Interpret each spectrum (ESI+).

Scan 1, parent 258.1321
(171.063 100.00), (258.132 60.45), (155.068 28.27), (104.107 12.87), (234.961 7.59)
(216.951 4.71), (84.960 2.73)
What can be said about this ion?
Best ion formula, uncertain: C10H21NNaO5+. It comes off at 0.4 min.
Peak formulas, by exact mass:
  258.132 precursor
  171.063 C6H12NaO4+ (loss of C4H9NO)
  155.068 C6H12NaO3+
  104.107 C5H14NO+

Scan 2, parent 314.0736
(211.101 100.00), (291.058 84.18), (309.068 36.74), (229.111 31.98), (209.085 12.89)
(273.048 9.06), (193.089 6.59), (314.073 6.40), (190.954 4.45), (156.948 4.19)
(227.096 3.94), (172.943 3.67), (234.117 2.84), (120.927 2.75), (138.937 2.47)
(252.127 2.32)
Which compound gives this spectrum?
Reads as calcium adduct ion (CaC12H20NO4S+). It comes off at 3.6 min.

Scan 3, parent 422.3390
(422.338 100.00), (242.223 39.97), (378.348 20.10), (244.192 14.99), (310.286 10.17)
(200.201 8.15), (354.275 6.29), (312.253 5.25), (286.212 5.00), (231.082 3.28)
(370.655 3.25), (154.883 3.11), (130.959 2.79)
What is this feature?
Mass differences fit CO2 to 378.348. Ranked ion formulas (unconfirmed): C24H44N3O3+ 0.52. Top candidate: [M+H]+ of C24H43N3O3. If C24H44N3O3+: fragment formulas: 378.348 C23H44N3O+, 354.275 C19H36N3O3+, 312.253 C18H34NO3+, 310.286 C18H36N3O+, 286.212 C14H28N3O3+, 244.192 C13H26NO3+, 242.223 C13H28N3O+, 200.201 C12H26NO+. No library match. It comes off at 4.4 min.

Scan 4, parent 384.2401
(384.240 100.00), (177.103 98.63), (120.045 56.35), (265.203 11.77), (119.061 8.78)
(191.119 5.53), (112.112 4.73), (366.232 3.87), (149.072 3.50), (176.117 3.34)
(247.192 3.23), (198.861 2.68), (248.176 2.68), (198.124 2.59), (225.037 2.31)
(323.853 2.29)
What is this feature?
Best ion formula, uncertain: C21H30N5O2+. It comes off at 2.6 min.
Peak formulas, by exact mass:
  384.240 precursor
  265.203 C14H25N4O+
  191.119 C11H15N2O+
  177.103 C10H13N2O+
  120.045 C7H6NO+
  119.061 C7H7N2+
  112.112 C7H14N+
Structure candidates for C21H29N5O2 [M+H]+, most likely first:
  CN(CCCNC(=O)c1ccc(N)cc1)CCCNC(=O)c1ccc(N)cc1: 0.13
  Cc1cccc(C(=O)NCCCCNCCCNC(=O)c2cccc(C)n2)n1: 0.05
  CN(CCCNC(=O)Nc1ccccc1)CCCNC(=O)Nc1ccccc1: 0.04
  other: 0.78

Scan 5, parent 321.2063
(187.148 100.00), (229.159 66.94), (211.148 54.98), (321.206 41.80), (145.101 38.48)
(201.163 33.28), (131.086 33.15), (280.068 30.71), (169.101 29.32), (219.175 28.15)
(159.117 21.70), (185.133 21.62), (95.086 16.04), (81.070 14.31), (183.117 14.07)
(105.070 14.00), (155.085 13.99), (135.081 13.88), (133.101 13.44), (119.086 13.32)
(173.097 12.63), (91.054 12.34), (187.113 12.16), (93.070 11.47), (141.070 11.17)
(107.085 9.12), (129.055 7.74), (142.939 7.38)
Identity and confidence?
Likely formula C19H28O4 ([M+H]+, ion C19H29O4+). It comes off at 3.5 min.
Peak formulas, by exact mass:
  321.206 precursor
  229.159 C16H21O+ (loss of C3H8O3)
  219.175 C15H23O+
  211.148 C16H19+
  201.163 C15H21+
  187.148 C14H19+
  187.113 C13H15O+
  185.133 C14H17+
  173.097 C12H13O+
  169.101 C13H13+
  159.117 C12H15+
  155.085 C12H11+
  145.101 C11H13+
  141.070 C11H9+
  135.081 C9H11O+
  133.101 C10H13+
  131.086 C10H11+
  129.055 C6H9O3+
  119.086 C9H11+
  107.085 C8H11+
  105.070 C8H9+
  95.086 C7H11+
  93.070 C7H9+
  91.054 C7H7+
  81.070 C6H9+

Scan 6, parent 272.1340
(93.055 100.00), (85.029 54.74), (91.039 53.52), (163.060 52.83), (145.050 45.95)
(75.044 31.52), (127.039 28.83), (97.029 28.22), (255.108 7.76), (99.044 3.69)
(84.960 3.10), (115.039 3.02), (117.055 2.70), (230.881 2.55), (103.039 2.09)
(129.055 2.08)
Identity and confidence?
[M+NH4]+ of C9H18O8; a weak lead is 2-(alpha-galactosyl)glycerol, OCC(CO)OC1OC(CO)C(O)C(O)C1O or something close to it. Class: Glycerolipids. It comes off at 0.4 min.
Peak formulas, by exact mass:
  255.108 C9H19O8+ (loss of NH3)
  163.060 C6H11O5+
  145.050 C6H9O4+
  127.039 C6H7O3+
  97.029 C5H5O2+
  93.055 C3H9O3+
  91.039 C3H7O3+
  85.029 C4H5O2+
  75.044 C3H7O2+
Structure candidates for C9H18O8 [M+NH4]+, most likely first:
  2-(alpha-galactosyl)glycerol, OCC(CO)OC1OC(CO)C(O)C(O)C1O: 0.60
  OCC(O)COC1OC(CO)C(O)C(O)C1O: 0.19
  other: 0.21

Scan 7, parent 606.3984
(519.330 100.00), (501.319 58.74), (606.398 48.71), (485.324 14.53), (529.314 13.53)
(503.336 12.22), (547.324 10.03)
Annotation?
Mass differences fit C3H9N to 547.324. Ranked ion formulas (unconfirmed): C32H57NNaO8+ 0.30. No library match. It comes off at 4.5 min.

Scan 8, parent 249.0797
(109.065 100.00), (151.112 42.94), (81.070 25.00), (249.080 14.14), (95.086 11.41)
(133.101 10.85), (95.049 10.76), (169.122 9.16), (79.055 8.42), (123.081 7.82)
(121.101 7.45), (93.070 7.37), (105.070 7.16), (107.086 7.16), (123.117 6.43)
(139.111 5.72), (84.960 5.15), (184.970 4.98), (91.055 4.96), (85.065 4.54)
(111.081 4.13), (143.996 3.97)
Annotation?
Best ion formula, uncertain: C10H17O5S+. It comes off at 2.7 min.
Peak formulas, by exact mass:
  249.080 precursor
  169.122 C10H17O2+ (loss of SO3)
  151.112 C10H15O+ (loss of H2O4S)
  139.111 C9H15O+
  133.101 C10H13+
  123.117 C9H15+
  123.081 C8H11O+
  121.101 C9H13+
  111.081 C7H11O+
  109.065 C7H9O+
  107.086 C8H11+
  105.070 C8H9+
  95.086 C7H11+
  95.049 C6H7O+
  93.070 C7H9+
  91.055 C7H7+
  85.065 C5H9O+
  81.070 C6H9+
  79.055 C6H7+

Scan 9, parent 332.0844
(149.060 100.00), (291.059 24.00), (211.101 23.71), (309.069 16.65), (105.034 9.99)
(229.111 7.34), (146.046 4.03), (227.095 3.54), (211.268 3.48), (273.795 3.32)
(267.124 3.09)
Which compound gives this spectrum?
Ranked ion formulas (unconfirmed): C18H16ClFNO2+ 0.44. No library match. It comes off at 3.5 min.

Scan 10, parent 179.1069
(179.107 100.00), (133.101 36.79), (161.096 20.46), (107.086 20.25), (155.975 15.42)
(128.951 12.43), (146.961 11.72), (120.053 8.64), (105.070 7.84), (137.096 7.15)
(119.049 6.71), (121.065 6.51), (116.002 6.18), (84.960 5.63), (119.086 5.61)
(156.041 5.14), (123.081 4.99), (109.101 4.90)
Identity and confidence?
Ion formula C11H15O2+; adduct and structure open. This scan alone may not settle the call. It comes off at 2.8 min.
Peak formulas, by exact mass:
  179.107 precursor
  161.096 C11H13O+ (loss of H2O)
  137.096 C9H13O+ (loss of C2H2O)
  133.101 C10H13+ (loss of CH2O2)
  123.081 C8H11O+ (loss of C3H4O)
  121.065 C8H9O+ (loss of C3H6O)
  119.086 C9H11+ (loss of C2H4O2)
  119.049 C8H7O+ (loss of C3H8O)
  109.101 C8H13+ (loss of C3H2O2)
  107.086 C8H11+ (loss of C3H4O2)
  105.070 C8H9+ (loss of C3H6O2)
Structure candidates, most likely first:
  Loliolide, CC1(C)CC(O)CC2(C)OC(=O)C=C12 as [M+H-H2O]+: 0.10
  4a,7-dimethyl-6,8a-dihydro-5H-chromen-2-one, CC1=CC2OC(=O)C=CC2(C)CC1 as [M+H]+: 0.03
  other: 0.87

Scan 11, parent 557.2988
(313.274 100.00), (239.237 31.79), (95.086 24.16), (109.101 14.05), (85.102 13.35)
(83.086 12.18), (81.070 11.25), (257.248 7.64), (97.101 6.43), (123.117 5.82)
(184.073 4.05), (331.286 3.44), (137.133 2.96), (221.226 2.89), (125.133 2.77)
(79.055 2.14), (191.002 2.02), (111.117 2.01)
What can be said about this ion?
A weak lead: SQMG 16:0, C25H48O11S, [M+H]+. It comes off at 4.7 min.
Peak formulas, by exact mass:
  313.274 C19H37O3+
  257.248 C16H33O2+
  239.237 C16H31O+
  123.117 C9H15+
  109.101 C8H13+
  97.101 C7H13+
  95.086 C7H11+
  85.102 C6H13+
  83.086 C6H11+
  81.070 C6H9+

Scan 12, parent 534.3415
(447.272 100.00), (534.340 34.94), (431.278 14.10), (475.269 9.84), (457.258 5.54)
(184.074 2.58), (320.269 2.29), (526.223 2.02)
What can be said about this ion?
Ranked ion formulas (unconfirmed): C28H49NNaO7+ 0.18. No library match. It comes off at 4.0 min.

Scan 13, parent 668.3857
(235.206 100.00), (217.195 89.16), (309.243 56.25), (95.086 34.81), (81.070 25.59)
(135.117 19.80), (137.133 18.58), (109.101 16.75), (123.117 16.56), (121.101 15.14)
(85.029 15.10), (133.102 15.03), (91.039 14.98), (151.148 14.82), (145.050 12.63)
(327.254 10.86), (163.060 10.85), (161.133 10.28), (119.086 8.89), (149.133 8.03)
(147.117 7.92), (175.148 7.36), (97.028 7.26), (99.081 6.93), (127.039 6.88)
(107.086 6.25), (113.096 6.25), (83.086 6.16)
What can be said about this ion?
Best ion formula, uncertain: C31H58NO14+. It comes off at 4.2 min.
Peak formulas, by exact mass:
  327.254 C19H35O4+
  309.243 C19H33O3+
  235.206 C16H27O+
  217.195 C16H25+
  175.148 C13H19+
  163.060 C6H11O5+
  161.133 C12H17+
  151.148 C11H19+
  149.133 C11H17+
  147.117 C11H15+
  145.050 C6H9O4+
  137.133 C10H17+
  135.117 C10H15+
  133.102 C10H13+
  127.039 C6H7O3+
  123.117 C9H15+
  121.101 C9H13+
  119.086 C9H11+
  113.096 C7H13O+
  109.101 C8H13+
  107.086 C8H11+
  99.081 C6H11O+
  97.028 C5H5O2+
  95.086 C7H11+
  91.039 C3H7O3+
  85.029 C4H5O2+
  83.086 C6H11+
  81.070 C6H9+

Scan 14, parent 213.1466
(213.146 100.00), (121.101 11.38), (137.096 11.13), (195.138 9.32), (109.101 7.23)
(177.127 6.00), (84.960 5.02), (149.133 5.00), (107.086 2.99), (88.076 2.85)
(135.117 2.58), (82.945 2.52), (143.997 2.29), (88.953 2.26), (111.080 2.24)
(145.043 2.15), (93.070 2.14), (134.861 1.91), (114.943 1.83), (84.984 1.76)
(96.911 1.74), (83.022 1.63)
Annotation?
By mass alone: 137.096 C9H13O+, 135.117 C10H15+, 121.101 C9H13+, 111.080 C7H11O+, 107.086 C8H11+, 93.070 C7H9+. No formula scored well. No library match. It comes off at 3.4 min.

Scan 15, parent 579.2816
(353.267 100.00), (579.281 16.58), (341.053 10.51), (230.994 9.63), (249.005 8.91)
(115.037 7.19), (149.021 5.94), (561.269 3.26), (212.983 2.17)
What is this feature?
Probably SQMG 16:0, C25H48O11S, as [M+Na]+. It comes off at 4.7 min.
Peak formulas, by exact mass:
  579.281 precursor
  353.267 C19H38NaO4+
  249.005 C6H10NaO7S+
  115.037 C3H8NaO3+

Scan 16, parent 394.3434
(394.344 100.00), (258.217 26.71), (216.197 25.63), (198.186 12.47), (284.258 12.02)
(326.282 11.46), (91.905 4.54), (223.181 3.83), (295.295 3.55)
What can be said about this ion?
Best ion formula, uncertain: C23H44N3O2+. It comes off at 4.5 min.
Peak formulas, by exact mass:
  394.344 precursor
  326.282 C18H36N3O2+ (loss of C5H8)
  284.258 C17H34NO2+
  258.217 C13H28N3O2+
  223.181 C13H23N2O+
  216.197 C12H26NO2+
  198.186 C12H24NO+

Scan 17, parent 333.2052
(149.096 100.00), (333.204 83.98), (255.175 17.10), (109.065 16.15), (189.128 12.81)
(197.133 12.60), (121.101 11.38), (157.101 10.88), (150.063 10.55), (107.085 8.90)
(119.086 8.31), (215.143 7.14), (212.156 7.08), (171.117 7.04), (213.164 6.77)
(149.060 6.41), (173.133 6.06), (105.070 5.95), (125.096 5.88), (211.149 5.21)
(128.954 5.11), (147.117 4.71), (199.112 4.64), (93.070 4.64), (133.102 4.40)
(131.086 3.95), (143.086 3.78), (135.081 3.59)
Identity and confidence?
By mass alone: 173.133 C13H17+, 171.117 C13H15+, 157.101 C12H13+, 149.096 C10H13O+, 125.096 C8H13O+, 121.101 C9H13+, 119.086 C9H11+, 109.065 C7H9O+, 107.085 C8H11+, 105.070 C8H9+. Ranked ion formulas (unconfirmed): C20H29O4+ 0.39. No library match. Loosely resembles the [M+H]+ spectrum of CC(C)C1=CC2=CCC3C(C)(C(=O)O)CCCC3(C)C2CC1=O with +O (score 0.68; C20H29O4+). It comes off at 4.3 min.

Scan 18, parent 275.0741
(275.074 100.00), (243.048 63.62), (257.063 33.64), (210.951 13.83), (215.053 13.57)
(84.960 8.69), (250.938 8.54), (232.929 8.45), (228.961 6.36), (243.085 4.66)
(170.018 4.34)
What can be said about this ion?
Mass differences fit H2O to 257.063, CH4O to 243.048, C2H4O2 to 215.053. Ranked ion formulas (unconfirmed): C9H16NaO8+ 0.66; C15H15O3S+ 0.33. Top candidate: [M+Na]+ of C9H16O8. If C9H16NaO8+: assigned ions: 257.063 C9H14NaO7+, 243.048 C8H12NaO7+, 215.053 C7H12NaO6+. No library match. It comes off at 0.5 min.

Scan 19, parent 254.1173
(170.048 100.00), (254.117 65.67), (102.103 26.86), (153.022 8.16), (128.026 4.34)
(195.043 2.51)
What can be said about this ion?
[M+H]+ of C11H16ClN5; best candidate, uncertain: Proguanil, CC(C)NC(=N)NC(N)=Nc1ccc(Cl)cc1. It comes off at 3.2 min.
Peak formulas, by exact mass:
  254.117 precursor
  170.048 C7H9ClN3+ (loss of C4H8N2)
  153.022 C7H6ClN2+
  128.026 C6H7ClN+
  102.103 C4H12N3+
Structure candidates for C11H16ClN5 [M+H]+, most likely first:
  Proguanil, CC(C)NC(=N)NC(N)=Nc1ccc(Cl)cc1: 0.69
  other: 0.31

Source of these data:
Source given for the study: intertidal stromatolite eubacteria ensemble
Instrument: Q Exactive
Study design: Stromatolite samples from an intertidal pool were profiled by LC-MS/MS for natural products. Four subsamples (flags) were extracted, and one bulk extract was separated into C18 flash chromatography fractions.
Preparation in this study: Stromatolite extracts and Combiflash C18 fractions analysed by LC-MS/MS on a Q Exactive.
Setting: intertidal pool
Flag: 1
Material: stromatolite
Data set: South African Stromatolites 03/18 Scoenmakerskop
